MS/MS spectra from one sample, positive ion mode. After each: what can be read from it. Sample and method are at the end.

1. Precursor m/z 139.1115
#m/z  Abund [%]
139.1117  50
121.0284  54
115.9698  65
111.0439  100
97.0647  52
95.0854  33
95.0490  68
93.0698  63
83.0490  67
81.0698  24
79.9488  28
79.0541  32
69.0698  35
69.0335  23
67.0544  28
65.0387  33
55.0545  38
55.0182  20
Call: Composition C9H15O+; not identified further. Elutes at 0.2 min.
Peak formulas, by exact mass: 55.0182 C3H3O+ (C6H12 lost); 55.0545 C4H7+ (C5H8O lost); 65.0387 C5H5+ (C4H10O lost); 67.0544 C5H7+ (C4H8O lost); 69.0335 C4H5O+ (C5H10 lost); 69.0698 C5H9+ (C4H6O lost); 79.0541 C6H7+ (C3H8O lost); 81.0698 C6H9+ (C3H6O lost); 83.0490 C5H7O+ (C4H8 lost); 93.0698 C7H9+ (C2H6O lost); 95.0490 C6H7O+ (C3H8 lost); 95.0854 C7H11+ (C2H4O lost); 97.0647 C6H9O+ (C3H6 lost); 139.1117 precursor

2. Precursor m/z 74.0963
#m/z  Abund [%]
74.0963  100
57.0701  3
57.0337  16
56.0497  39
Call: Best ion formula, uncertain: C4H12N+. Elutes at 0.2 min.

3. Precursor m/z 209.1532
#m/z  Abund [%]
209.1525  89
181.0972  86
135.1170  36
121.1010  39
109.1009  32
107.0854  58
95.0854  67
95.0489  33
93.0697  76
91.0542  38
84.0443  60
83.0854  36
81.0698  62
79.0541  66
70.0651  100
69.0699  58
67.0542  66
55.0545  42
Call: Fragments with one fitting formula: 135.1170 C10H15+, 121.1010 C9H13+, 109.1009 C8H13+, 107.0854 C8H11+, 95.0854 C7H11+, 95.0489 C6H7O+, 93.0697 C7H9+, 91.0542 C7H7+, 83.0854 C6H11+, 81.0698 C6H9+, 79.0541 C6H7+, 69.0699 C5H9+, 67.0542 C5H7+, 55.0545 C4H7+. Commonly read as 91.0542 (benzyl or tropylium), though other structures fit. Formula: undetermined. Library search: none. Elutes at 0.2 min.

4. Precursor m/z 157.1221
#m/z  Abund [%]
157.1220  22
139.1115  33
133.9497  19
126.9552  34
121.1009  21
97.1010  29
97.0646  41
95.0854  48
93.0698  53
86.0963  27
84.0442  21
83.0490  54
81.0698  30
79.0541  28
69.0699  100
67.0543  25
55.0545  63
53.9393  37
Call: Losses from the precursor: H2O to 139.1115, 2 H2O to 121.1009, C2H4O2 to 97.1010. Fragments with one fitting formula: 139.1115 C9H15O+, 97.1010 C7H13+, 97.0646 C6H9O+, 95.0854 C7H11+, 86.0963 C5H12N+, 84.0442 C4H6NO+, 83.0490 C5H7O+, 81.0698 C6H9+, 69.0699 C5H9+, 67.0543 C5H7+, 55.0545 C4H7+. Commonly read as 86.0963 (leucine or isoleucine immonium), 84.0442 (glutamate or glutamine fragment), though other structures fit. Formula: undetermined. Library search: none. Elutes at 0.2 min.

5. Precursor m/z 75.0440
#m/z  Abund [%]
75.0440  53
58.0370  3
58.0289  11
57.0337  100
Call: C3H7O2+; most likely C3H6O2 as [M+H]+. No structure assigned. Elutes at 0.2 min.
Peak formulas, by exact mass: 57.0337 C3H5O+ (H2O lost); 75.0440 precursor
Candidates, with the chance of each: propionate, CCC(=O)O as [M+H]+ 0.21; Reuterin, O=CCCO as [M+H]+ 0.13; Hydroxyacetone, CC(=O)CO as [M+H]+ 0.11; Glycerol, OCC(O)CO as [M+H-H2O]+ 0.05; other 0.50

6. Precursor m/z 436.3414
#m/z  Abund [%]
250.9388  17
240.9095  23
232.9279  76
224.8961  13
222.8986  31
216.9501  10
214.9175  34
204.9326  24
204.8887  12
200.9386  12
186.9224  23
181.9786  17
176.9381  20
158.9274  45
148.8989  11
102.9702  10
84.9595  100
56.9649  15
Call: Best ion formula, uncertain: C26H46NO4+. This scan alone may not settle the call. Some main peaks are unassigned, so the spectrum may be mixed. Elutes at 0.2 min.

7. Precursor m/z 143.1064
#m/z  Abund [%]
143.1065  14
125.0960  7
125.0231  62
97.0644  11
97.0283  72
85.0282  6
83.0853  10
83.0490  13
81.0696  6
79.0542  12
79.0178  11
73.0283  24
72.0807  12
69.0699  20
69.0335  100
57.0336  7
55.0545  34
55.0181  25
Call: C8H15O2+; most likely C8H14O2 as [M+H]+. No structure assigned. Elutes at 0.2 min.
Peak formulas, by exact mass: 55.0181 C3H3O+ (C5H12O lost); 55.0545 C4H7+ (C4H8O2 lost); 57.0336 C3H5O+ (C5H10O lost); 69.0335 C4H5O+ (C4H10O lost); 69.0699 C5H9+ (C3H6O2 lost); 73.0283 C3H5O2+ (C5H10 lost); 79.0542 C6H7+ (C2H8O2 lost); 81.0696 C6H9+ (C2H6O2 lost); 83.0490 C5H7O+ (C3H8O lost); 83.0853 C6H11+ (C2H4O2 lost); 85.0282 C4H5O2+ (C4H10 lost); 97.0644 C6H9O+ (C2H6O lost); 125.0960 C8H13O+ (H2O lost); 143.1065 precursor

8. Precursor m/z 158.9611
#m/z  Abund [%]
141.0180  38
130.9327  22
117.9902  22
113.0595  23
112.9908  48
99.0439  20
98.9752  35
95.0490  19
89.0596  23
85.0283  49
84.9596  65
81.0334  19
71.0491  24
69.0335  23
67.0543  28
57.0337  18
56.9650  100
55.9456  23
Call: Probably not a sample metabolite as such: iron adduct ion, FeC3H5NO3+. This scan alone may not settle the call. Elutes at 0.2 min.

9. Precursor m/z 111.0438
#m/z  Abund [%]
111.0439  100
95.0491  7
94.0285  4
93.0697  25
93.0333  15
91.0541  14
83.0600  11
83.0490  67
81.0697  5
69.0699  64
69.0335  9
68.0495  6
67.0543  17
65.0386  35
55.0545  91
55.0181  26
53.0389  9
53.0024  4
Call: C6H7O2+; most likely C6H6O2 as [M+H]+. No structure assigned. This scan alone may not settle the call. Elutes at 0.2 min.
Peak formulas, by exact mass: 53.0024 C3HO+ (C3H6O lost); 53.0389 C4H5+ (C2H2O2 lost); 55.0181 C3H3O+ (C3H4O lost); 55.0545 C4H7+ (C2O2 lost); 65.0386 C5H5+ (CH2O2 lost); 67.0543 C5H7+ (CO2 lost); 69.0335 C4H5O+ (C2H2O lost); 83.0490 C5H7O+ (CO lost); 93.0333 C6H5O+ (H2O lost); 111.0439 precursor
Candidates, with the chance of each: Hydroquinone, Oc1ccc(O)cc1 as [M+H]+ 0.26; 6-hydroxyhex-4-ynoic acid, O=C(O)CCC#CCO as [M+H-H2O]+ 0.03; other 0.71

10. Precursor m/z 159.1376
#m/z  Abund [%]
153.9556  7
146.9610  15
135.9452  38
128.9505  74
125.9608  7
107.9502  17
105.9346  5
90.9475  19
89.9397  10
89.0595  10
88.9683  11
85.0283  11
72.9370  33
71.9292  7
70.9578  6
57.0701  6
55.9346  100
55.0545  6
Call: C9H19O2+; most likely C9H18O2 as [M+H]+. No structure assigned. Some main peaks are unassigned, so the spectrum may be mixed. Elutes at 0.2 min.

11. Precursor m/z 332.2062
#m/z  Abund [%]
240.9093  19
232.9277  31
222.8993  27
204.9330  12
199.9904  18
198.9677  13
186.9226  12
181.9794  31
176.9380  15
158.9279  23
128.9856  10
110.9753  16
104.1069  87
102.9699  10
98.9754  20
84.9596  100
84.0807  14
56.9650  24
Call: Fragments with one fitting formula: 104.1069 C5H14NO+, 84.0807 C5H10N+. Commonly read as 104.1069 (choline), though other structures fit. Formula: undetermined. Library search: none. Elutes at 0.2 min.

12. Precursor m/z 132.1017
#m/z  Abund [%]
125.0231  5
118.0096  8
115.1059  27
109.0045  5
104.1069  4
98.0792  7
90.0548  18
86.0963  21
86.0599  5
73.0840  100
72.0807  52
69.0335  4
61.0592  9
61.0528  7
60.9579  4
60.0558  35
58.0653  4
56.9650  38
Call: Composition C6H14NO2+; not identified further. Possibly formed in the source. Some main peaks are unassigned, so the spectrum may be mixed. Elutes at 0.2 min.

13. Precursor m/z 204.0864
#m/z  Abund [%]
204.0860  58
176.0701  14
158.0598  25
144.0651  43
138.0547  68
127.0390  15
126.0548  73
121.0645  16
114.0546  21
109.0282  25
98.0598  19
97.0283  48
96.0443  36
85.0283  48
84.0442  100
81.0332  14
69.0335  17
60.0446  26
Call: Tentatively N-acetylglucosamine, CC(=O)NC1C(O)OC(CO)C(O)C1O (C8H15NO6, [M+H-H2O]+). Elutes at 0.2 min.
Peak formulas, by exact mass: 60.0446 C2H6NO+; 69.0335 C4H5O+; 81.0332 C5H5O+; 84.0442 C4H6NO+; 85.0283 C4H5O2+; 96.0443 C5H6NO+; 97.0283 C5H5O2+; 98.0598 C5H8NO+; 109.0282 C6H5O2+ (C2H9NO3 lost); 114.0546 C5H8NO2+ (C3H6O3 lost); 126.0548 C6H8NO2+ (C2H6O3 lost); 127.0390 C6H7O3+ (C2H7NO2 lost); 138.0547 C7H8NO2+ (CH6O3 lost); 144.0651 C6H10NO3+ (C2H4O2 lost); 204.0860 precursor
Candidates, with the chance of each: N-acetylglucosamine, CC(=O)NC1C(O)OC(CO)C(O)C1O as [M+H-H2O]+ 0.56; N-Acetyl-glucopyranosylamine, CC(=O)NC1OC(CO)C(O)C(O)C1O as [M+H-H2O]+ 0.09; CC1=NC2C(O1)OC(CO)C(O)C2O as [M+H]+ 0.03; other 0.32

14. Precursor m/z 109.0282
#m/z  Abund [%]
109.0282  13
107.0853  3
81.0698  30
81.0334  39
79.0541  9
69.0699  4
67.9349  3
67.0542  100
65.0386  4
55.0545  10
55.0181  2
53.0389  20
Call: Best ion formula, uncertain: C6H5O2+. Some main peaks are unassigned, so the spectrum may be mixed. Elutes at 0.2 min.

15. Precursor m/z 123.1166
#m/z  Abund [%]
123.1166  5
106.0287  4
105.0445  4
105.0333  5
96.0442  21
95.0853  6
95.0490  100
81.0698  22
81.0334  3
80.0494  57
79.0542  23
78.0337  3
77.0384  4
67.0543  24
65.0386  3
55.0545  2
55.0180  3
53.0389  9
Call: Composition C9H15+; not identified further. Elutes at 0.2 min.

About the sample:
Species: Mus musculus
Mass spectrometer: Q Exactive
Study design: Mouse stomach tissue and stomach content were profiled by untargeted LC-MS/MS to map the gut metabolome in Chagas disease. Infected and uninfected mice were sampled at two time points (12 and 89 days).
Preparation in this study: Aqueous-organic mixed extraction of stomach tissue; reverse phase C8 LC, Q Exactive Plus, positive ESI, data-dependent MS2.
Run details: material: stomach tissue; method: C8 reverse phase, positive ESI, Q Exactive Plus, ddMS2
Data set: Mice GIMap Stomach Positive
